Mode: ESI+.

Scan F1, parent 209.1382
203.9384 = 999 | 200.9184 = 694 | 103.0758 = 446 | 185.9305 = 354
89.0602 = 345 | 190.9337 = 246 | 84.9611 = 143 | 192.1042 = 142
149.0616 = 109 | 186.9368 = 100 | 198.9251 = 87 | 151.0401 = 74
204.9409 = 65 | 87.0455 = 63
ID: Ion formula C9H21O5+; adduct and structure open. Some main peaks are unassigned, so the spectrum may be mixed. tR 0.7 min.

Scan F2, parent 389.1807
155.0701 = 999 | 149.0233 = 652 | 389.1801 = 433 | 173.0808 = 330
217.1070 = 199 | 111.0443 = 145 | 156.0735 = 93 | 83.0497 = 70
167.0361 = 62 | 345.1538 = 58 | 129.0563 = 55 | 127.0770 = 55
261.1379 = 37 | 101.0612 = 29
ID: Tentatively 1,4,7,14,17-pentaoxacyclotricosane-8,13,18,23-tetrone, O=C1CCCCC(=O)OCCOC(=O)CCCCC(=O)OCCOCCO1 (C18H28O9, [M+H]+). tR 0.7 min.
Peak formulas, by exact mass: m/z 83.0497 C5H7O+; m/z 111.0443 C6H7O2+; m/z 127.0770 C7H11O2+; m/z 129.0563 C6H9O3+; m/z 149.0233 C8H5O3+; m/z 155.0701 C8H11O3+; m/z 167.0361 C8H7O4+; m/z 173.0808 C8H13O4+; m/z 217.1070 C10H17O5+; m/z 345.1538 C16H25O8+ (loss of C2H4O); m/z 389.1801 C18H29O9+ precursor
Chance of each structure for C18H28O9 [M+H]+: 1,4,7,14,17-pentaoxacyclotricosane-8,13,18,23-tetrone, O=C1CCCCC(=O)OCCOC(=O)CCCCC(=O)OCCOCCO1 0.65; something else 0.35

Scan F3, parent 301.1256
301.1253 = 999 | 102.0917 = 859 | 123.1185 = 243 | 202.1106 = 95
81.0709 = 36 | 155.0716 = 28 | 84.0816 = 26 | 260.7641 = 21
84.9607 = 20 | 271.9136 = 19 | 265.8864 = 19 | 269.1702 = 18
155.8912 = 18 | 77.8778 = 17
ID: Small ions: 123.1185 C9H15+. Formula: undetermined. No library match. tR 0.7 min.

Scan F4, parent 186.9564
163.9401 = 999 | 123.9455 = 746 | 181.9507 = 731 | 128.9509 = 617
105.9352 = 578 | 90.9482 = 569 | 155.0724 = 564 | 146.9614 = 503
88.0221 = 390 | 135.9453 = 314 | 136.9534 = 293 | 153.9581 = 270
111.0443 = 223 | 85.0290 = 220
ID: Reads as inorganic or metal-containing ion. tR 0.7 min.

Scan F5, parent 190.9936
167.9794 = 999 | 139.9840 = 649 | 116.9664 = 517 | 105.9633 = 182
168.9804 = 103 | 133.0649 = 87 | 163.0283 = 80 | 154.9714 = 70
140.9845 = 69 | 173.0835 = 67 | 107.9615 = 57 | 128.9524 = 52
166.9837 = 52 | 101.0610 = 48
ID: Reads as inorganic or metal-containing ion. tR 0.7 min.

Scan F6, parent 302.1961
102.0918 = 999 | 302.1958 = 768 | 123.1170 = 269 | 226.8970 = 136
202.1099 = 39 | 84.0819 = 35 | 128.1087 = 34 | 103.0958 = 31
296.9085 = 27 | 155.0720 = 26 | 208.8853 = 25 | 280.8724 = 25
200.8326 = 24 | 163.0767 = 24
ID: Tentatively CC1(C)CC(OC(=O)CCC(=O)O)CC(C)(C)N1CCO (C15H27NO5, [M+H]+). tR 0.8 min.
Peak formulas, by exact mass: m/z 102.0918 C5H12NO+; m/z 123.1170 C9H15+; m/z 302.1958 C15H28NO5+ precursor
Chance of each structure for C15H27NO5 [M+H]+: CC1(C)CC(OC(=O)CCC(=O)O)CC(C)(C)N1CCO 0.63; CC1(C)CC(O)CC(C)(C)N1CCOC(=O)CCC(=O)O 0.05; CCON1C(C)(C)CC(OC(=O)CCC(=O)O)CC1(C)C 0.04; CC(O)N1C(C)(C)CC(OC(=O)CCC(=O)O)CC1(C)C 0.03; something else 0.25

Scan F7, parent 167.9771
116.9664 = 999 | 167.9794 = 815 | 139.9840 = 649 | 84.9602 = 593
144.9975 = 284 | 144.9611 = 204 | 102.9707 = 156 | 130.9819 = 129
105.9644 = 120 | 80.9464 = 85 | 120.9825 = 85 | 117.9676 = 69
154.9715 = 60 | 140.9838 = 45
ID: Reads as inorganic or metal-containing ion. tR 0.8 min.

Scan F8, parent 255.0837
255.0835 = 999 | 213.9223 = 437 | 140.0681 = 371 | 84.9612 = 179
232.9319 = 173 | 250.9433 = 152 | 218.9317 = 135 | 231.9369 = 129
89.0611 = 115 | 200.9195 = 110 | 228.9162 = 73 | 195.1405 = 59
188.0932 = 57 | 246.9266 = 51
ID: Small ions: 89.0611 C4H9O2+. Formula: undetermined. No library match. tR 0.8 min.

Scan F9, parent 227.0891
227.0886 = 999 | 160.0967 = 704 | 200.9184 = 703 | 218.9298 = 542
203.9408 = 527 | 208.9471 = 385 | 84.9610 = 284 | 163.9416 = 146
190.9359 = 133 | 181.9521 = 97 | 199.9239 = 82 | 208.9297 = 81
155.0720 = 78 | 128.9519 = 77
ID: Reads as inorganic or metal-containing ion. tR 0.8 min.

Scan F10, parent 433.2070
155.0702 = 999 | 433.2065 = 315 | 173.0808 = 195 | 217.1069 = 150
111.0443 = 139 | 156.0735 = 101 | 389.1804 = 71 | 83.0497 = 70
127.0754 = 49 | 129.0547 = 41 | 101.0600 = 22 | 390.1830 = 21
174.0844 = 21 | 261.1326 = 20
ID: Tentatively 1,4,7,14,17,20-hexaoxacyclohexacosane-8,13,21,26-tetrone, O=C1CCCCC(=O)OCCOCCOC(=O)CCCCC(=O)OCCOCCO1 (C20H32O10, [M+H]+). Class: Carboxylic acids and derivatives. tR 0.9 min.
Peak formulas, by exact mass: m/z 83.0497 C5H7O+; m/z 111.0443 C6H7O2+; m/z 127.0754 C7H11O2+; m/z 129.0547 C6H9O3+; m/z 155.0702 C8H11O3+; m/z 173.0808 C8H13O4+; m/z 217.1069 C10H17O5+; m/z 389.1804 C18H29O9+ (loss of C2H4O); m/z 433.2065 C20H33O10+ precursor
Chance of each structure for C20H32O10 [M+H]+: 1,4,7,14,17,20-hexaoxacyclohexacosane-8,13,21,26-tetrone, O=C1CCCCC(=O)OCCOCCOC(=O)CCCCC(=O)OCCOCCO1 0.67; something else 0.33

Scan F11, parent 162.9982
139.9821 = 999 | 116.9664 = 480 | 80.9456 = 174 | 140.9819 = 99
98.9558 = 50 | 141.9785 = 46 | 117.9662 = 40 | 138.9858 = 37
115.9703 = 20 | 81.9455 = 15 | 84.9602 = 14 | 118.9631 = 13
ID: Reads as inorganic or metal-containing ion. tR 0.9 min.

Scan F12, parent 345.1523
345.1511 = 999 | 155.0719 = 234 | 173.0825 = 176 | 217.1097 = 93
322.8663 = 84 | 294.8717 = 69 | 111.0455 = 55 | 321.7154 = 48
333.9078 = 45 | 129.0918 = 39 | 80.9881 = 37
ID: Ion formula probably C14H26NaO8+. Another ion of the same compound would help confirm this. tR 0.9 min.
Peak formulas, by exact mass: m/z 111.0455 C6H7O2+; m/z 129.0918 C7H13O2+; m/z 155.0719 C8H11O3+; m/z 173.0825 C8H13O4+; m/z 217.1097 C10H17O5+; m/z 345.1511 C14H26NaO8+ precursor

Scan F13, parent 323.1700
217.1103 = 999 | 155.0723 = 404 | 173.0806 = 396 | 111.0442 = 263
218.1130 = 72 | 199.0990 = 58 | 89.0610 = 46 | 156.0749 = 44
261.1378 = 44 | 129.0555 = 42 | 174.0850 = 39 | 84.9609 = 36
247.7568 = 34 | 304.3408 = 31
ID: Ion formula C14H27O8+; adduct and structure open. Class: Fatty Acyls. tR 0.9 min.
Peak formulas, by exact mass: m/z 89.0610 C4H9O2+; m/z 111.0442 C6H7O2+; m/z 129.0555 C6H9O3+; m/z 155.0723 C8H11O3+; m/z 173.0806 C8H13O4+

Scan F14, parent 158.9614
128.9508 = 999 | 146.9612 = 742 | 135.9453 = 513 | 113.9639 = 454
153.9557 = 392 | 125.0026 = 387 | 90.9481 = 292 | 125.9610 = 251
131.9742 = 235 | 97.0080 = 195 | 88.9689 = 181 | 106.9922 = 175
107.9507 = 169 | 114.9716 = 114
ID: Reads as inorganic or metal-containing ion. tR 0.9 min.

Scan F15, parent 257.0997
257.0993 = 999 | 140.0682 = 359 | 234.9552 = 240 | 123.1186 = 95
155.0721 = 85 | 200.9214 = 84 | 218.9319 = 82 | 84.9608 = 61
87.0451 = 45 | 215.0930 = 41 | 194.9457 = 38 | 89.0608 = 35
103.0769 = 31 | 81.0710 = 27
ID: Ion formula probably C10H18NaO6+. Another ion of the same compound would help confirm this. tR 0.9 min.

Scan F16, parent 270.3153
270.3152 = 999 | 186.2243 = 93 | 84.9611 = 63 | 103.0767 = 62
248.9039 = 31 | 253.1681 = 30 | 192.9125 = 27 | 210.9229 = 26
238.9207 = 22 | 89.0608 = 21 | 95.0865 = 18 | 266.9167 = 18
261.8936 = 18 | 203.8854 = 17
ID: Ion formula probably C18H40N+. tR 1.0 min.

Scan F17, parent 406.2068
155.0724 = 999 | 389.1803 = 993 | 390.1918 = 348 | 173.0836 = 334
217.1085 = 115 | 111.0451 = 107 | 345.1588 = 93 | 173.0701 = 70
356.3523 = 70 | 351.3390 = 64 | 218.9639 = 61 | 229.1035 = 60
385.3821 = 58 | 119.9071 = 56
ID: Ion formula C18H32NO9+; adduct and structure open. Class: Carboxylic acids and derivatives. tR 1.0 min.
Peak formulas, by exact mass: m/z 111.0451 C6H7O2+; m/z 173.0836 C11H11NO+•; m/z 217.1085 C10H17O5+; m/z 345.1588 C16H25O8+ (loss of C2H7NO); m/z 389.1803 C18H29O9+ (loss of NH3); m/z 390.1918 C18H30O9+•

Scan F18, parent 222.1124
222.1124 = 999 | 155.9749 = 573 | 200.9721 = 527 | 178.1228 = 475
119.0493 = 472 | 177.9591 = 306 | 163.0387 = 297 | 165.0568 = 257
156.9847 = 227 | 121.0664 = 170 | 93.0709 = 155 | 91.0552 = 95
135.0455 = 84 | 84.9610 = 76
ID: Ion formula C12H16NO3+; adduct and structure open. tR 1.0 min.
Peak formulas, by exact mass: m/z 91.0552 C7H7+; m/z 93.0709 C7H9+; m/z 119.0493 C8H7O+; m/z 121.0664 C8H9O+; m/z 135.0455 C8H7O2+ (loss of C4H9NO); m/z 163.0387 C9H7O3+ (loss of C3H9N); m/z 165.0568 C9H9O3+ (loss of C3H7N); m/z 178.1228 C11H16NO+ (loss of CO2); m/z 222.1124 C12H16NO3+ precursor

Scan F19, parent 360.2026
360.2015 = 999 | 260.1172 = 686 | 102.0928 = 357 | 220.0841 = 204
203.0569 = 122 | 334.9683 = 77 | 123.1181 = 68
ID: Ion formula C17H30NO7+; adduct and structure open. This scan alone may not settle the call. tR 1.0 min.

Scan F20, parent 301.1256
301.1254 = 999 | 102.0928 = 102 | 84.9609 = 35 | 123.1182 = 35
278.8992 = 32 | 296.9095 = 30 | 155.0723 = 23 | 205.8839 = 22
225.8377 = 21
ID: Small ions: 123.1182 C9H15+. Formula: undetermined. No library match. tR 1.1 min.

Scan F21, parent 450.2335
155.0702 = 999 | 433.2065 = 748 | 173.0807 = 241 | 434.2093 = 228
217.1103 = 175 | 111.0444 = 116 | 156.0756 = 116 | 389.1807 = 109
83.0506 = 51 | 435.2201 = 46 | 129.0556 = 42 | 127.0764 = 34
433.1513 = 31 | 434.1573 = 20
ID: Likely 1,4,7,14,17,20-hexaoxacyclohexacosane-8,13,21,26-tetrone, O=C1CCCCC(=O)OCCOCCOC(=O)CCCCC(=O)OCCOCCO1 (C20H32O10, [M+NH4]+). Class: Carboxylic acids and derivatives. tR 1.1 min.
Peak formulas, by exact mass: m/z 83.0506 C5H7O+; m/z 111.0444 C6H7O2+; m/z 129.0556 C6H9O3+; m/z 155.0702 C8H11O3+; m/z 173.0807 C8H13O4+; m/z 217.1103 C13H15NO2+•; m/z 389.1807 C18H29O9+ (loss of C2H7NO); m/z 433.2065 C20H33O10+ (loss of NH3)
Chance of each structure for C20H32O10 [M+NH4]+: 1,4,7,14,17,20-hexaoxacyclohexacosane-8,13,21,26-tetrone, O=C1CCCCC(=O)OCCOCCOC(=O)CCCCC(=O)OCCOCCO1 0.74; something else 0.26

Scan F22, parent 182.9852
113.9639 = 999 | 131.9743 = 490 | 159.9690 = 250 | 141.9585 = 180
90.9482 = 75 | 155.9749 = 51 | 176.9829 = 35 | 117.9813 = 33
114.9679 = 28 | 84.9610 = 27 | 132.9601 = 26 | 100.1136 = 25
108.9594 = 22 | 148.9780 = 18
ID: Reads as inorganic or metal-containing ion. tR 1.1 min.

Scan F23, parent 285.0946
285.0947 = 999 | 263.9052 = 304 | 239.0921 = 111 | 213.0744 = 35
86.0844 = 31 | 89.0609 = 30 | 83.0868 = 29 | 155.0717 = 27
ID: Ion formula probably C11H18NaO7+. Another ion of the same compound would help confirm this. tR 1.1 min.

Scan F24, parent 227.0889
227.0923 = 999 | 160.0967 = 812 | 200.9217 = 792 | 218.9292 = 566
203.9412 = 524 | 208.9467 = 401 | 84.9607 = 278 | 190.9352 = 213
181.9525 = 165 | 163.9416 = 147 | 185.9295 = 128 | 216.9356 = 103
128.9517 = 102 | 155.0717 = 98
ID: Reads as inorganic or metal-containing ion. tR 1.2 min.

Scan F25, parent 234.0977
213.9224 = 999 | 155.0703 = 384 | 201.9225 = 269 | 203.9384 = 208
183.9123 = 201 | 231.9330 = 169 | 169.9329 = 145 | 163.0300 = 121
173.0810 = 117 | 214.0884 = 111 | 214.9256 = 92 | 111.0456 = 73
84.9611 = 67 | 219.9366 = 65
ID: Ion formula probably C9H16NO6+. This scan alone may not settle the call. Some main peaks are unassigned, so the spectrum may be mixed. tR 1.2 min.

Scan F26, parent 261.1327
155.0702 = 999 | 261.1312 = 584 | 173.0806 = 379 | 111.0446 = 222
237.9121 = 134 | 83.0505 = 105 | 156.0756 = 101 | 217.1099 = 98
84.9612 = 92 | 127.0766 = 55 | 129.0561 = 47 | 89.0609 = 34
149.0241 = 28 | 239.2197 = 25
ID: Probably not a sample metabolite as such: magnesium adduct ion, MgC12H19N3O2+. tR 1.2 min.

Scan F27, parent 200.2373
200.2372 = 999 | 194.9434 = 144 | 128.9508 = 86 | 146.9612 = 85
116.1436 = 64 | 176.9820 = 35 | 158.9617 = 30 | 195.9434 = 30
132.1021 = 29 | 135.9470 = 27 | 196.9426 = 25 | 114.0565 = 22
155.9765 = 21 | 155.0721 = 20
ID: Reads as inorganic or metal-containing ion. tR 1.2 min.

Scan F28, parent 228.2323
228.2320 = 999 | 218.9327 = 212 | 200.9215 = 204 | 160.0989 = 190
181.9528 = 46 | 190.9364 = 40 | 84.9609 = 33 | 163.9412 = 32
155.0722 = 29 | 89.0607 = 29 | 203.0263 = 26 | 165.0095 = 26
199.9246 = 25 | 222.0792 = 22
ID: Reads as inorganic or metal-containing ion. tR 1.2 min.

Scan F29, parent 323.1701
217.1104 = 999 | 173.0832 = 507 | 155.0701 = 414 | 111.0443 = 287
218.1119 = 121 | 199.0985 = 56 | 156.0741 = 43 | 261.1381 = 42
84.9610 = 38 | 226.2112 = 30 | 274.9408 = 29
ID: Ion formula C14H27O8+; adduct and structure open. Some main peaks are unassigned, so the spectrum may be mixed. tR 1.3 min.

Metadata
Source: Homo sapiens
Acquired on: Q Exactive
Preparation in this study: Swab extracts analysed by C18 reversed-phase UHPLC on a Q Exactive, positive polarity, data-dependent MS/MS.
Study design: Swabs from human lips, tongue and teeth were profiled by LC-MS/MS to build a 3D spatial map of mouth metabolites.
Method: C18 RP-UHPLC, Q Exactive, positive mode
Material: mouth swab
Dataset: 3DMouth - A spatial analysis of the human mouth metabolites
